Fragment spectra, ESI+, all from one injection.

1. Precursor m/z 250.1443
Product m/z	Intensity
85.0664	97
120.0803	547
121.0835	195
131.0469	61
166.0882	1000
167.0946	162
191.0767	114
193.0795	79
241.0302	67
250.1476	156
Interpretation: The ion is C14H20NO3+. Much of the strong signal is not assigned to this ion. It comes off at 188 s.

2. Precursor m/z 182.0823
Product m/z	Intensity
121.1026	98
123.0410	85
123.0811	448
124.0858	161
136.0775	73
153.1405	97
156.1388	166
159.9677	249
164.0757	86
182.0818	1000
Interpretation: C9H12NO3+; most likely C9H11NO3 as [M+H]+. No structure assigned. It comes off at 189 s.

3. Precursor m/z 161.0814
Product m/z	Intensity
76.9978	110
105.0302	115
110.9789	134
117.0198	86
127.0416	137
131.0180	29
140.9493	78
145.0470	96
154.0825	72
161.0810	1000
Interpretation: Tentative composition C7H13O4+. It comes off at 189 s.

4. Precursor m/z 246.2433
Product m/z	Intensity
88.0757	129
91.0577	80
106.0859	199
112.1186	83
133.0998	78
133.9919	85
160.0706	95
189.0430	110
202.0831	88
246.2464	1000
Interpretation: Fragments with one fitting formula: 106.0859 C4H12NO2+, 88.0757 C4H10NO+. It comes off at 191 s.

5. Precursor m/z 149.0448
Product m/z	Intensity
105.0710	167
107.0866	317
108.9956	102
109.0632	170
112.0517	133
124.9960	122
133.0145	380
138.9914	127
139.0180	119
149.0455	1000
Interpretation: Tentative composition C6H13S2+. This scan alone may not settle the call. It comes off at 193 s.

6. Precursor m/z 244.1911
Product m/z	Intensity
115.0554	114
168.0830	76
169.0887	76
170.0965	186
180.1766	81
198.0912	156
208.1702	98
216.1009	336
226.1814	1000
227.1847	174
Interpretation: [M+H]+ of C13H25NO3; a weak lead is N-Undecanoylglycine, CCCCCCCCCCC(=O)NCC(=O)O or something close to it. (p = 0.57). It comes off at 193 s.
Ranked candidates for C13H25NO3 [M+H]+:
N-Undecanoylglycine, CCCCCCCCCCC(=O)NCC(=O)O (0.40)
other (0.60)
Assigned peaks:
115.0554: C9H7+
208.1702: C13H22NO+ (2 H2O lost)
226.1814: C13H24NO2+ (H2O lost)

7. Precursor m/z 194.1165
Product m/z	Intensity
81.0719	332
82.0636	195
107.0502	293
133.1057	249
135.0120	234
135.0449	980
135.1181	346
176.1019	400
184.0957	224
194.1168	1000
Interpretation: Tentative composition C11H16NO2+. This scan alone may not settle the call. Much of the strong signal is not assigned to this ion. It comes off at 194 s.

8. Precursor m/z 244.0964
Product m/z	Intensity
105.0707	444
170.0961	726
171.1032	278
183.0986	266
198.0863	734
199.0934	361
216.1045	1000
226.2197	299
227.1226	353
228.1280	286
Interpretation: The ion is C14H14NO3+. This scan alone may not settle the call. It comes off at 194 s.

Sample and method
Source: Eggerthella lenta
Instrument: maXis
Preparation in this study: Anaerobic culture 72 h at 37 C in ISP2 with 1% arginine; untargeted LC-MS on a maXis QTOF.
Method: maXis
Time: 72 h
Medium: ISP2 with 1% arginine
Setting: anaerobic, 37 C
Strain: 1160AFAAUCSF
Dataset: UCSF E lenta cultures of 30 isolates
